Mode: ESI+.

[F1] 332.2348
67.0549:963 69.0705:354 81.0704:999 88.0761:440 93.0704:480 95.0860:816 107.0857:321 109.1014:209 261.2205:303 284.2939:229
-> Low-mass fragments fit 109.1014 C8H13+, 107.0857 C8H11+, 95.0860 C7H11+, 93.0704 C7H9+, 88.0761 C4H10NO+, 81.0704 C6H9+, 69.0705 C5H9+. Formula: undetermined. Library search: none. Energy setting: 27.5.

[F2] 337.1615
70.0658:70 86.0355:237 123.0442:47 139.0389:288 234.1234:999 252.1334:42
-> Low-mass fragments fit 139.0389 C7H7O3+. Formula: undetermined. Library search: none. Energy setting: 27.5.

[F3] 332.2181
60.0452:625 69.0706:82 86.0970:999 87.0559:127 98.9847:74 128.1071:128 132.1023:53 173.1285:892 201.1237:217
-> Tentatively Ser-Ile-Leu, CCC(C)C(NC(=O)C(N)CO)C(=O)NC(CC(C)C)C(=O)O or a related isomer (C15H29N3O5, [M+H]+). Likely class: Carboxylic acids and derivatives. Estimated probability 0.51. Energy setting: 27.5.
Chance of each structure for C15H29N3O5 [M+H]+: Ser-Ile-Ile, CCC(C)C(NC(=O)C(NC(=O)C(N)CO)C(C)CC)C(=O)O, p=16%; Ser-Ile-Leu, CCC(C)C(NC(=O)C(N)CO)C(=O)NC(CC(C)C)C(=O)O, p=10%; Ser-Leu-Leu, CC(C)CC(NC(=O)C(CC(C)C)NC(=O)C(N)CO)C(=O)O, p=4%; Ser-Leu-Ile, CCC(C)C(NC(=O)C(CC(C)C)NC(=O)C(N)CO)C(=O)O, p=4%; other, p=66%
Peak formulas, by exact mass: 60.0452 = C2H6NO+; 69.0706 = C5H9+; 86.0970 = C5H12N+; 87.0559 = C3H7N2O+; 128.1071 = C7H14NO+; 132.1023 = C6H14NO2+; 173.1285 = C8H17N2O2+; 201.1237 = C9H17N2O3+

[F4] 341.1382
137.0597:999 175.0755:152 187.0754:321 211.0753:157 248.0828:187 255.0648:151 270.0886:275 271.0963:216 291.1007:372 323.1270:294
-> Tentatively pinoresinol, COc1cc(C2OCC3C(c4ccc(O)c(OC)c4)OCC23)ccc1O (C20H22O6, [M+H-H2O]+). Estimated probability 0.69. Energy setting: 27.5.
Chance of each structure for C20H22O6 [M+H-H2O]+: pinoresinol, COc1cc(C2OCC3C(c4ccc(O)c(OC)c4)OCC23)ccc1O, p=69%; COc1cc(C2c3cc(O)c(OC)cc3CC3C(O)OCC23)ccc1O, p=8%; COc1cc(C2c3cc(O)c(OC)cc3C(O)C3COCC23)ccc1O, p=7%; other, p=16%
Peak formulas, by exact mass: 137.0597 = C8H9O2+; 175.0755 = C11H11O2+; 187.0754 = C12H11O2+; 211.0753 = C14H11O2+; 248.0828 = C17H12O2+•; 255.0648 = C15H11O4+ (loss of C5H10O); 270.0886 = C16H14O4+•; 271.0963 = C16H15O4+ (loss of C4H6O)

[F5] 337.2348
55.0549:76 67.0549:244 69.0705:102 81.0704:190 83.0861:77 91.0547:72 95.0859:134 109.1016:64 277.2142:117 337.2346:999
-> Tentative composition C18H34NaO4+. Estimated probability 0.53. Energy setting: 27.5.
Peak formulas, by exact mass: 55.0549 = C4H7+; 67.0549 = C5H7+; 69.0705 = C5H9+; 81.0704 = C6H9+; 83.0861 = C6H11+; 91.0547 = C7H7+; 95.0859 = C7H11+; 109.1016 = C8H13+; 277.2142 = C16H30NaO2+ (loss of C2H4O2); 337.2346 = C18H34NaO4+ precursor

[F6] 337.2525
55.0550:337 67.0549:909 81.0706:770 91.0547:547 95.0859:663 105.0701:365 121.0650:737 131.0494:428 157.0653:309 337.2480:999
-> Low-mass fragments fit 121.0650 C8H9O+, 105.0701 C8H9+, 95.0859 C7H11+, 91.0547 C7H7+. Formula: undetermined. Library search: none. Energy setting: 27.5.

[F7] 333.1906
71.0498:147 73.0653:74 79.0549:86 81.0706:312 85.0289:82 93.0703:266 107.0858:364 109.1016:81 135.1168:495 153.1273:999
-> Ion C16H29O7+, likely [M+H]+ of C16H28O7; structure open. Estimated probability 0.86. Energy setting: 27.5.
Peak formulas, by exact mass: 71.0498 = C4H7O+; 73.0653 = C4H9O+; 79.0549 = C6H7+; 81.0706 = C6H9+; 85.0289 = C4H5O2+; 93.0703 = C7H9+; 107.0858 = C8H11+; 109.1016 = C8H13+; 135.1168 = C10H15+; 153.1273 = C10H17O+

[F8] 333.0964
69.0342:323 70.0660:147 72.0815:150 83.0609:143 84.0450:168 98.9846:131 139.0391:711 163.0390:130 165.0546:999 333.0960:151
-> Low-mass fragments fit 139.0391 C7H7O3+, 84.0450 C4H6NO+, 83.0609 C4H7N2+. Formula: undetermined. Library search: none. Energy setting: 27.5.

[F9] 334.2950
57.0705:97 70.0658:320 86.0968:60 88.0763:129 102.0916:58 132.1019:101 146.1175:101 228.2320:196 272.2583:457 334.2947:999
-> Tentatively 2-[2-[decyl-[2-(2-hydroxyethoxy)ethyl]amino]ethoxy]ethanol, CCCCCCCCCCN(CCOCCO)CCOCCO or a related isomer (C18H39NO4, [M+H]+). Likely class: Organonitrogen compounds. Estimated probability 0.61. Energy setting: 27.5.
Chance of each structure for C18H39NO4 [M+H]+: 2-[2-[decyl-[2-(2-hydroxyethoxy)ethyl]amino]ethoxy]ethanol, CCCCCCCCCCN(CCOCCO)CCOCCO, p=61%; other, p=39%
Peak formulas, by exact mass: 57.0705 = C4H9+; 70.0658 = C4H8N+; 86.0968 = C5H12N+; 88.0763 = C4H10NO+; 102.0916 = C5H12NO+; 132.1019 = C6H14NO2+; 146.1175 = C7H16NO2+; 228.2320 = C14H30NO+; 272.2583 = C16H34NO2+ (loss of C2H6O2); 334.2947 = C18H40NO4+ precursor

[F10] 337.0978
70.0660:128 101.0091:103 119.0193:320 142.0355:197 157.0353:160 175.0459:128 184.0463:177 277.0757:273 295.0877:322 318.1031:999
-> Mass differences fit C2H2O to 295.0877, C6H10O5 to 175.0459, C6H12O6 to 157.0353. Formula: undetermined. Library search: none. Energy setting: 27.5.

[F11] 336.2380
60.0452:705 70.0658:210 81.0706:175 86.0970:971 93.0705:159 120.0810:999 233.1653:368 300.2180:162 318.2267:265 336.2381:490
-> Ion C16H34NO6+, likely [M+H]+ of C16H33NO6; structure open. Estimated probability 0.88. Energy setting: 27.5.
Chance of each structure for C16H33NO6 [M+H]+: OCCCCC(O)CCCCCC(O)C1NC(CO)C(O)C1O (in silico), p=11%; OCCCC(O)CCCCCCC(O)C1NC(CO)C(O)C1O (in silico), p=7%; other, p=82%
Peak formulas, by exact mass: 60.0452 = C2H6NO+; 70.0658 = C4H8N+; 81.0706 = C6H9+; 86.0970 = C5H12N+; 93.0705 = C7H9+; 120.0810 = C8H10N+; 300.2180 = C16H30NO4+ (loss of 2 H2O); 336.2381 = C16H34NO6+ precursor

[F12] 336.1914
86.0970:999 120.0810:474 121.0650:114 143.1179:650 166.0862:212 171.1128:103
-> Tentatively Gly-Leu-Phe, CC(C)CC(NC(=O)CN)C(=O)NC(Cc1ccccc1)C(=O)O or a related isomer (C17H25N3O4, [M+H]+). Estimated probability 0.52. Energy setting: 27.5.
Chance of each structure for C17H25N3O4 [M+H]+: Gly-Ile-Phe, CCC(C)C(NC(=O)CN)C(=O)NC(Cc1ccccc1)C(=O)O, p=22%; Gly-Leu-Phe, CC(C)CC(NC(=O)CN)C(=O)NC(Cc1ccccc1)C(=O)O, p=19%; other, p=59%
Peak formulas, by exact mass: 86.0970 = C5H12N+; 120.0810 = C8H10N+; 121.0650 = C8H9O+; 143.1179 = C7H15N2O+; 166.0862 = C9H12NO2+; 171.1128 = C8H15N2O2+

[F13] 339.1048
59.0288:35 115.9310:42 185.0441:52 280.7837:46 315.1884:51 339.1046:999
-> Tentative composition C14H20NaO8+. Energy setting: 27.5.

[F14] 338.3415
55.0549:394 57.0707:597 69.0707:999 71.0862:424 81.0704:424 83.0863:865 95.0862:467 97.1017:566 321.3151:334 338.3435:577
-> Tentatively the lipid FA 22:1 amide (C22H43NO, [M+H]+). Estimated probability 0.57. Energy setting: 27.5.
Peak formulas, by exact mass: 55.0549 = C4H7+; 57.0707 = C4H9+; 69.0707 = C5H9+; 71.0862 = C5H11+; 81.0704 = C6H9+; 83.0863 = C6H11+; 95.0862 = C7H11+; 97.1017 = C7H13+; 321.3151 = C22H41O+ (loss of NH3); 338.3435 = C22H44NO+ precursor

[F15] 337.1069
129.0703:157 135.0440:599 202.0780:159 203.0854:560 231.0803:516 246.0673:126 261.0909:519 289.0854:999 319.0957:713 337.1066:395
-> [M+H-H2O]+ of C20H18O6, probably Sesamin, c1cc2c(cc1C1OCC3C(c4ccc5c(c4)OCO5)OCC13)OCO2. Estimated probability 0.78. Energy setting: 27.5.
Chance of each structure for C20H18O6 [M+H-H2O]+: Sesamin, c1cc2c(cc1C1OCC3C(c4ccc5c(c4)OCO5)OCC13)OCO2, p=78%; OC1OCC(Cc2ccc3c(c2)OCO3)C1=Cc1ccc2c(c1)OCO2, p=4%; c1cc2c(c(C3OCC4C(c5ccc6c(c5)OCO6)OCC34)c1)OCO2, p=3%; other, p=15%
Peak formulas, by exact mass: 129.0703 = C10H9+; 135.0440 = C8H7O2+; 202.0780 = C16H10+•; 203.0854 = C16H11+; 231.0803 = C17H11O+; 246.0673 = C17H10O2+•; 261.0909 = C18H13O2+ (loss of C2H4O3); 289.0854 = C19H13O3+ (loss of CH4O2); 337.1066 = C20H17O5+ precursor

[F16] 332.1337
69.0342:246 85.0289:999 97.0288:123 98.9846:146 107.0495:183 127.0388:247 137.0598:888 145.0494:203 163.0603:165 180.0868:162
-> Ion C14H22NO8+, likely [M+NH4]+ of C14H18O8; structure open. Estimated probability 0.81. Energy setting: 27.5.
Peak formulas, by exact mass: 69.0342 = C4H5O+; 85.0289 = C4H5O2+; 97.0288 = C5H5O2+; 107.0495 = C7H7O+; 127.0388 = C6H7O3+; 137.0598 = C8H9O2+; 145.0494 = C6H9O4+; 163.0603 = C6H11O5+; 180.0868 = C6H14NO5+

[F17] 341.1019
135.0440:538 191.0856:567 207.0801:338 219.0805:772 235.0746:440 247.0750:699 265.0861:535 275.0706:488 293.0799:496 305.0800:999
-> Ion C19H17O6+, likely [M+H]+ of C19H16O6; structure open. Estimated probability 0.87. Energy setting: 27.5.
Chance of each structure for C19H16O6 [M+H]+: O=C1OCC(Cc2ccc3c(c2)OCO3)C1=Cc1ccc(O)c(O)c1, p=19%; OC(C1=CC(c2ccc3c(c2)OCO3)OC1)c1ccc2c(c1)OCO2, p=5%; O=CC=Cc1cc(O)c2c(c1)C(CO)C(c1ccc3c(c1)OCO3)O2 (in silico), p=4%; other, p=72%
Peak formulas, by exact mass: 135.0440 = C8H7O2+; 191.0856 = C15H11+; 207.0801 = C15H11O+; 219.0805 = C16H11O+; 247.0750 = C17H11O2+ (loss of C2H6O4); 265.0861 = C17H13O3+ (loss of C2H4O3); 275.0706 = C18H11O3+ (loss of CH6O3)

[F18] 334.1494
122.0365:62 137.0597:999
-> Likely 2-Hydroxy-4-(2-hydroxyethyl)phenyl-beta-D-glucopyranoside, OCCc1ccc(OC2OC(CO)C(O)C(O)C2O)c(O)c1 or a close isomer (C14H20O8, [M+NH4]+). Likely class: Organooxygen compounds. Estimated probability 0.72. Energy setting: 27.5.
Chance of each structure for C14H20O8 [M+NH4]+: 2-Hydroxy-4-(2-hydroxyethyl)phenyl-beta-D-glucopyranoside, OCCc1ccc(OC2OC(CO)C(O)C(O)C2O)c(O)c1, p=10%; Hydroxytyrosol 1-O-glucoside, OCC1OC(OCCc2ccc(O)c(O)c2)C(O)C(O)C1O, p=8%; Cimidahurinine, OCCc1ccc(O)c(OC2OC(CO)C(O)C(O)C2O)c1, p=5%; other, p=77%
Peak formulas, by exact mass: 137.0597 = C8H9O2+

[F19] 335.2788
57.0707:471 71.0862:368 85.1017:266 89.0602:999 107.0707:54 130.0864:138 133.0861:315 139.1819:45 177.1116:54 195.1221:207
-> Tentatively 2-[2-[2-(2-decoxyethoxy)ethoxy]ethoxy]ethanol, CCCCCCCCCCOCCOCCOCCOCCO or a related isomer (C18H38O5, [M+H]+). Likely class: Organooxygen compounds. Estimated probability 0.69. Energy setting: 27.5.
Chance of each structure for C18H38O5 [M+H]+: 2-[2-[2-(2-decoxyethoxy)ethoxy]ethoxy]ethanol, CCCCCCCCCCOCCOCCOCCOCCO, p=69%; other, p=31%
Peak formulas, by exact mass: 57.0707 = C4H9+; 71.0862 = C5H11+; 85.1017 = C6H13+; 107.0707 = C4H11O3+; 195.1221 = C8H19O5+

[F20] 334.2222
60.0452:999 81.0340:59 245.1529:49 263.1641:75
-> Tentative composition C16H32NO6+. Estimated probability 0.87. Energy setting: 27.5.
Peak formulas, by exact mass: 60.0452 = C2H6NO+; 81.0340 = C5H5O+; 263.1641 = C16H23O3+ (loss of H9NO3)

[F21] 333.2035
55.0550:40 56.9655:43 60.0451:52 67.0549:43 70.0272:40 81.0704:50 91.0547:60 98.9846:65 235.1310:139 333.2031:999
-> Tentative composition C18H30NaO4+. Estimated probability 0.61. Energy setting: 27.5.
Peak formulas, by exact mass: 55.0550 = C4H7+; 67.0549 = C5H7+; 81.0704 = C6H9+; 91.0547 = C7H7+; 235.1310 = C12H20NaO3+ (loss of C6H10O); 333.2031 = C18H30NaO4+ precursor

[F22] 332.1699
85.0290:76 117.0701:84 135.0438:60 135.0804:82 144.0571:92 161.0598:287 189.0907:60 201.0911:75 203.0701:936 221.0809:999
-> Low-mass fragments fit 135.0804 C9H11O+, 117.0701 C9H9+, 85.0290 C4H5O2+. Formula: undetermined. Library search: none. Energy setting: 27.5.

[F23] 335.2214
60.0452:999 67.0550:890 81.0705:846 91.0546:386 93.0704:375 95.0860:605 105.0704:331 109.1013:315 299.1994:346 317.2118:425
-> Mass differences fit H2O to 317.2118. Low-mass fragments fit 109.1013 C8H13+, 105.0704 C8H9+, 95.0860 C7H11+, 93.0704 C7H9+, 91.0546 C7H7+, 81.0705 C6H9+. Formula: undetermined. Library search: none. Energy setting: 27.5.

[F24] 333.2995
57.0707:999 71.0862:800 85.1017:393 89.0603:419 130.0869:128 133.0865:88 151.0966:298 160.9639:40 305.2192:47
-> Tentatively 2-[2-(2-tridecoxyethoxy)ethoxy]ethanol, CCCCCCCCCCCCCOCCOCCOCCO or a related isomer (C19H40O4, [M+H]+). Likely class: Organooxygen compounds. Estimated probability 0.63. Energy setting: 27.5.
Chance of each structure for C19H40O4 [M+H]+: 2-[2-(2-tridecoxyethoxy)ethoxy]ethanol, CCCCCCCCCCCCCOCCOCCOCCO, p=63%; 2-[2-[2-(11-methyldodecoxy)ethoxy]ethoxy]ethanol, CC(C)CCCCCCCCCCOCCOCCOCCO, p=4%; other, p=33%
Peak formulas, by exact mass: 57.0707 = C4H9+; 71.0862 = C5H11+; 85.1017 = C6H13+; 151.0966 = C6H15O4+

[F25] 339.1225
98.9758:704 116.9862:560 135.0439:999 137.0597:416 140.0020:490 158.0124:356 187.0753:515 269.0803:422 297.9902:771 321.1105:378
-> Ion formula C20H19O5+; adduct and structure open. Energy setting: 27.5.

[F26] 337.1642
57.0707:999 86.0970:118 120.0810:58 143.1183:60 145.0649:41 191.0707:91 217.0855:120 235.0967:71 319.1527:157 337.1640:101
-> Low-mass fragments fit 143.1183 C7H15N2O+, 120.0810 C8H10N+, 86.0970 C5H12N+. Formula: undetermined. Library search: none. Energy setting: 27.5.

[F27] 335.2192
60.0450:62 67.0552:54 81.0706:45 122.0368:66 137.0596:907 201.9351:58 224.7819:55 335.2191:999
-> Tentative composition C18H32NaO4+. Estimated probability 0.68. Energy setting: 27.5.
Peak formulas, by exact mass: 67.0552 = C5H7+; 81.0706 = C6H9+; 137.0596 = C8H9O2+; 335.2191 = C18H32NaO4+ precursor

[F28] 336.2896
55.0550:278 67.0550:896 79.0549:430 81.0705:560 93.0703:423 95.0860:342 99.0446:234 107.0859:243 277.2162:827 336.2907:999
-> Ion C21H38NO2+, likely [M]+ of C21H38NO2; structure open. Likely class: Organonitrogen compounds. Estimated probability 0.89. Energy setting: 27.5.
Peak formulas, by exact mass: 55.0550 = C4H7+; 67.0550 = C5H7+; 79.0549 = C6H7+; 81.0705 = C6H9+; 93.0703 = C7H9+; 95.0860 = C7H11+; 99.0446 = C5H7O2+; 107.0859 = C8H11+; 277.2162 = C18H29O2+ (loss of C3H9N); 336.2907 = C21H38NO2+ precursor

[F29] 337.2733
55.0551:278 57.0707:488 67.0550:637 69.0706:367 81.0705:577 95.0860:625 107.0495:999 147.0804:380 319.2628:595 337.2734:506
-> Tentatively the lipid MG 18:2 (C21H38O4, [M+H-H2O]+). Estimated probability 0.65. Energy setting: 27.5.
Peak formulas, by exact mass: 55.0551 = C4H7+; 57.0707 = C4H9+; 67.0550 = C5H7+; 69.0706 = C5H9+; 81.0705 = C6H9+; 95.0860 = C7H11+; 107.0495 = C7H7O+; 147.0804 = C10H11O+; 319.2628 = C21H35O2+ (loss of H2O); 337.2734 = C21H37O3+ precursor

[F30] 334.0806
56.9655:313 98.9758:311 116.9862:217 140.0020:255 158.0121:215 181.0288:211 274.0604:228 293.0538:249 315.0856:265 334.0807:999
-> Probably not a sample metabolite as such: calcium adduct ion, CaC11H20NO8+. Estimated probability 0.75. Energy setting: 27.5.

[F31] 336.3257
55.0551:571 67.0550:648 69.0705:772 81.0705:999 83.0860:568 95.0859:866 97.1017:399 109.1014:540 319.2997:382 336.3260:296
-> Tentatively the lipid FA 22:2 amide (C22H41NO, [M+H]+). Estimated probability 0.61. Energy setting: 27.5.
Peak formulas, by exact mass: 55.0551 = C4H7+; 67.0550 = C5H7+; 69.0705 = C5H9+; 81.0705 = C6H9+; 83.0860 = C6H11+; 95.0859 = C7H11+; 97.1017 = C7H13+; 109.1014 = C8H13+; 319.2997 = C22H39O+ (loss of NH3); 336.3260 = C22H42NO+ precursor

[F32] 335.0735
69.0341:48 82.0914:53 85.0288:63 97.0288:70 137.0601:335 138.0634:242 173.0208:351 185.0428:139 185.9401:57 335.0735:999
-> Tentative composition C14H16NaO8+. Estimated probability 0.69. Energy setting: 27.5.
Peak formulas, by exact mass: 69.0341 = C4H5O+; 85.0288 = C4H5O2+; 97.0288 = C5H5O2+; 137.0601 = C8H9O2+; 173.0208 = C8H6NaO3+; 185.0428 = C6H10NaO5+; 335.0735 = C14H16NaO8+ precursor

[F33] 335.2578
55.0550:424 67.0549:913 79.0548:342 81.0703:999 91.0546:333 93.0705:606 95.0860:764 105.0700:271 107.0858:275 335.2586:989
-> Probably MG 18:3, C21H36O4, as [M+H-H2O]+. Estimated probability 0.75. Energy setting: 27.5.
Peak formulas, by exact mass: 55.0550 = C4H7+; 67.0549 = C5H7+; 79.0548 = C6H7+; 81.0703 = C6H9+; 91.0546 = C7H7+; 93.0705 = C7H9+; 95.0860 = C7H11+; 105.0700 = C8H9+; 107.0858 = C8H11+; 335.2586 = C21H35O3+ precursor

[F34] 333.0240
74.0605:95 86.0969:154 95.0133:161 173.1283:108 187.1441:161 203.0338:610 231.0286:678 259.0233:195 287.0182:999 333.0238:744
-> Mass differences fit CH2O2 to 287.0182, C2H2O3 to 259.0233. Low-mass fragments fit 95.0133 C5H3O2+, 86.0969 C5H12N+, 74.0605 C3H8NO+. Formula: undetermined. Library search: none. Energy setting: 27.5.

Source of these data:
Source given for the study: Ginkgo biloba
Mass spectrometer: Q Exactive
Data set: Reference metabolome of Ginkgo biloba, several tissues, redundant spectra removed
